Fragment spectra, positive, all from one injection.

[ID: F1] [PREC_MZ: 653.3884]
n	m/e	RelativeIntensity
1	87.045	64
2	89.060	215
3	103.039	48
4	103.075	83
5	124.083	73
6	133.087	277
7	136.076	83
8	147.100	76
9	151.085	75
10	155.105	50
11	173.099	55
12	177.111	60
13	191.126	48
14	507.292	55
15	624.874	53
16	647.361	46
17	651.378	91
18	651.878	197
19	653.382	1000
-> Low-mass fragments fit 136.076 C8H10NO+, 103.039 C4H7O3+, 89.060 C4H9O2+, 87.045 C4H7O2+. Often a marker: 136.076 (tyrosine immonium), 89.060 (polyethylene glycol unit); isomers are possible. Formula: undetermined. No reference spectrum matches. tR 314 s.

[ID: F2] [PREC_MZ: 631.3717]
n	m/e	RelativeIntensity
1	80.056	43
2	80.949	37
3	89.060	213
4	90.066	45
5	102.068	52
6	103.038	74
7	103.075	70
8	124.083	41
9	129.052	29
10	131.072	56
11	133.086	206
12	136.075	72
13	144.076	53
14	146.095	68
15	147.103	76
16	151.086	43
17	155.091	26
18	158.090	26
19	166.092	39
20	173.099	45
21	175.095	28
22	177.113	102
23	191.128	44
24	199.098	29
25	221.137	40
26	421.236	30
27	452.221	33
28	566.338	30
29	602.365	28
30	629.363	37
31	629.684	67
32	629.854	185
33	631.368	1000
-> Low-mass fragments fit 133.086 C6H13O3+, 89.060 C4H9O2+. Often a marker: 133.086 (polyethylene glycol unit), 89.060 (polyethylene glycol unit); isomers are possible. Formula: undetermined. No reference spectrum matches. tR 312 s.

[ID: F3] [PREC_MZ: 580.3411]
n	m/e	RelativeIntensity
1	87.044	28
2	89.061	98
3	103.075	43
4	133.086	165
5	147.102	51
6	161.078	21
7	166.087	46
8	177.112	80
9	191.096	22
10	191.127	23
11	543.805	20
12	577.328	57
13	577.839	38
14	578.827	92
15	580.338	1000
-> Low-mass fragments fit 166.087 C9H12NO2+, 147.102 C7H15O3+, 133.086 C6H13O3+, 87.044 C4H7O2+. Often a marker: 133.086 (polyethylene glycol unit); isomers are possible. Formula: undetermined. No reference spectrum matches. tR 301 s.

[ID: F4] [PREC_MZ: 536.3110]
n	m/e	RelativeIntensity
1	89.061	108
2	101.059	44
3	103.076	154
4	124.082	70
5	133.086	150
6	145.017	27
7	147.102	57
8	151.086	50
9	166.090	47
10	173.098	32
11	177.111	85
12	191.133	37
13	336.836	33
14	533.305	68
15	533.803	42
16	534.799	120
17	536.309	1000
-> Low-mass fragments fit 147.102 C7H15O3+, 103.076 C5H11O2+. Formula: undetermined. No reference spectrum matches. tR 297 s.

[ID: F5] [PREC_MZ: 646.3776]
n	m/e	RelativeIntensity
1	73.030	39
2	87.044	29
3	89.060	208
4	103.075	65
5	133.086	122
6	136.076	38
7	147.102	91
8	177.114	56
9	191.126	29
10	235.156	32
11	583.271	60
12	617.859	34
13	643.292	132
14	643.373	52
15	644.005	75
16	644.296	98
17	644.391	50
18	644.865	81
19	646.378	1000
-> Low-mass fragments fit 147.102 C7H15O3+, 136.076 C8H10NO+, 133.086 C6H13O3+, 103.075 C5H11O2+, 89.060 C4H9O2+, 87.044 C4H7O2+. Often a marker: 136.076 (tyrosine immonium), 133.086 (polyethylene glycol unit), 89.060 (polyethylene glycol unit); isomers are possible. Formula: undetermined. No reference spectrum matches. tR 304 s.

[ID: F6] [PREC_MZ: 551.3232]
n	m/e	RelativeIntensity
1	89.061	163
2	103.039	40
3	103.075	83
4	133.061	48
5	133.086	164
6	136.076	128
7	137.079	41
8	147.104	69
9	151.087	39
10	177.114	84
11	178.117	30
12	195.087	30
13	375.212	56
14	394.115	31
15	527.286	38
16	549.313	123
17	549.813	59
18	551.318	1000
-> Low-mass fragments fit 151.087 C8H11N2O+, 136.076 C8H10NO+, 133.086 C6H13O3+, 103.039 C4H7O3+. Often a marker: 136.076 (tyrosine immonium), 133.086 (polyethylene glycol unit); isomers are possible. Formula: undetermined. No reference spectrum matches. tR 291 s.

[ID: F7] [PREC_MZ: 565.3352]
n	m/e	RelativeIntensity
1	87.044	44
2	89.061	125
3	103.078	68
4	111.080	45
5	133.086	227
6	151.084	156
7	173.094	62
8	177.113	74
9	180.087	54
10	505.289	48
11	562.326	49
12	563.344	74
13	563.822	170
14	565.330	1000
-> Low-mass fragments fit 133.086 C6H13O3+, 87.044 C4H7O2+. Often a marker: 133.086 (polyethylene glycol unit); isomers are possible. Formula: undetermined. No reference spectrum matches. tR 310 s.

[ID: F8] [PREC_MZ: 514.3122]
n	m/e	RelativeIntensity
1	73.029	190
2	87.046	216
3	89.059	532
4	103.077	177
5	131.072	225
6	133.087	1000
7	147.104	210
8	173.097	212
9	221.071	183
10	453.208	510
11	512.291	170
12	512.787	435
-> Low-mass fragments fit 133.087 C6H13O3+, 73.029 C3H5O2+. Often a marker: 133.087 (polyethylene glycol unit); isomers are possible. Formula: undetermined. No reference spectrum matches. tR 298 s.

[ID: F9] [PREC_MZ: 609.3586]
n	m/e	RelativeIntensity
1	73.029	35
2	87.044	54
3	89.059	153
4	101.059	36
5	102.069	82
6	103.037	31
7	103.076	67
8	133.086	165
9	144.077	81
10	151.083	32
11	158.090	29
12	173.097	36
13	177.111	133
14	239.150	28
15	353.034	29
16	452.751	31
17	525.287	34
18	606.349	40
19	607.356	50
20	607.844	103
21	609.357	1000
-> Low-mass fragments fit 144.077 C5H10N3O2+, 103.076 C5H11O2+, 73.029 C3H5O2+. Formula: undetermined. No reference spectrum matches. tR 311 s.

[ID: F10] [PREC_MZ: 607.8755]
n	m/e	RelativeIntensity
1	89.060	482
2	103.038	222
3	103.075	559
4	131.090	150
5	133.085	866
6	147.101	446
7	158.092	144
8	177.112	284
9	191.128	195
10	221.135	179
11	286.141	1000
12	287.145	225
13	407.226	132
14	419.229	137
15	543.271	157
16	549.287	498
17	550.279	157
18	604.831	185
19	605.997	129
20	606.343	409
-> Low-mass fragments fit 158.092 C6H12N3O2+, 103.075 C5H11O2+, 89.060 C4H9O2+. Often a marker: 89.060 (polyethylene glycol unit); isomers are possible. Formula: undetermined. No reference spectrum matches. tR 293 s.

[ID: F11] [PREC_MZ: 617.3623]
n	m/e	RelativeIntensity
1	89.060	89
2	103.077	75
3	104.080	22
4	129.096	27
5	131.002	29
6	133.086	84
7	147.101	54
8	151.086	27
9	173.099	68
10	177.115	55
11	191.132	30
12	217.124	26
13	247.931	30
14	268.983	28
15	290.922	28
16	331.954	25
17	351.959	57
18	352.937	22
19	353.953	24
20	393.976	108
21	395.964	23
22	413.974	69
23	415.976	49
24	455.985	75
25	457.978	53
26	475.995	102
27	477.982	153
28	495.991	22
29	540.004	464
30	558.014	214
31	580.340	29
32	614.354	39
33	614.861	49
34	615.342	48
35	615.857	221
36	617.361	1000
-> Low-mass fragments fit 133.086 C6H13O3+, 89.060 C4H9O2+. Often a marker: 133.086 (polyethylene glycol unit), 89.060 (polyethylene glycol unit); isomers are possible. Formula: undetermined. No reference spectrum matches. tR 301 s.

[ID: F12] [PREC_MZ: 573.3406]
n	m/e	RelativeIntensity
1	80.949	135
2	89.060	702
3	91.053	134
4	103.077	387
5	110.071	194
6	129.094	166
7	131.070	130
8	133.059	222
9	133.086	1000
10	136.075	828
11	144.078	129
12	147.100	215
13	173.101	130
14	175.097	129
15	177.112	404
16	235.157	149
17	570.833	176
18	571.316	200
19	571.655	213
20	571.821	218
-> Low-mass fragments fit 144.078 C5H10N3O2+, 131.070 C6H11O3+, 89.060 C4H9O2+. Often a marker: 89.060 (polyethylene glycol unit); isomers are possible. Formula: undetermined. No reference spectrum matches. tR 293 s.

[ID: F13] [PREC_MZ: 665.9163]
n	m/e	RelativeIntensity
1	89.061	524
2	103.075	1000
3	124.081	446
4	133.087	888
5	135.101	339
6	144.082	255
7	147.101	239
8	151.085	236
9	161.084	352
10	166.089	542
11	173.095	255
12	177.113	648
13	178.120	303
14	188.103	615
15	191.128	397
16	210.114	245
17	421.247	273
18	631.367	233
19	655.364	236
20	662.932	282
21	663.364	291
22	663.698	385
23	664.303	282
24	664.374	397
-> Low-mass fragments fit 144.082 C10H10N+, 133.087 C6H13O3+, 103.075 C5H11O2+. Often a marker: 133.087 (polyethylene glycol unit); isomers are possible. Formula: undetermined. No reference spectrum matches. tR 313 s.

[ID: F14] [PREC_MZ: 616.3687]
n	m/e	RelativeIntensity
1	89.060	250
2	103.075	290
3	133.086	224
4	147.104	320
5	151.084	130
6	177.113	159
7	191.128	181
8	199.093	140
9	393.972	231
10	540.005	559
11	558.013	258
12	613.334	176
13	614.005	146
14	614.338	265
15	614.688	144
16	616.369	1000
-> Low-mass fragments fit 133.086 C6H13O3+, 89.060 C4H9O2+. Often a marker: 133.086 (polyethylene glycol unit), 89.060 (polyethylene glycol unit); isomers are possible. Formula: undetermined. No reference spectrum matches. tR 330 s.

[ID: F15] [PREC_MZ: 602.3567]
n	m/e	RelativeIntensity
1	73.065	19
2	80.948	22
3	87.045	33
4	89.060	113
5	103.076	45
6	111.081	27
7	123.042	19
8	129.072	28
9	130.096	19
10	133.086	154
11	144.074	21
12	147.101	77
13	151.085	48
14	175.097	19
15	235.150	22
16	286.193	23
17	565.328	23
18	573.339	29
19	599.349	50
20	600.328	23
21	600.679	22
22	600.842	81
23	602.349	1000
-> Low-mass fragments fit 133.086 C6H13O3+, 111.081 C7H11O+, 103.076 C5H11O2+, 89.060 C4H9O2+, 73.065 C4H9O+. Often a marker: 133.086 (polyethylene glycol unit), 89.060 (polyethylene glycol unit); isomers are possible. Formula: undetermined. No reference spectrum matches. tR 301 s.

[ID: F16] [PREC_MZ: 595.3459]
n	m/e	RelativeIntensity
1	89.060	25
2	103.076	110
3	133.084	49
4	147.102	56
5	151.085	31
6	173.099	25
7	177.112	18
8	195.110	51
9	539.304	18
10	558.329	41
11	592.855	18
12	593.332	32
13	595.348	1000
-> Low-mass fragments fit 147.102 C7H15O3+, 103.076 C5H11O2+, 89.060 C4H9O2+. Often a marker: 89.060 (polyethylene glycol unit); isomers are possible. Formula: undetermined. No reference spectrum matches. tR 299 s.

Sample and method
Organism or sample type: Homo sapiens
Acquired on: maXis
Extract: methanol
Time: time point 6
Material: saliva
Project: SEED - Saliva Metabolomics
Keywords: SEED, Saliva
Repository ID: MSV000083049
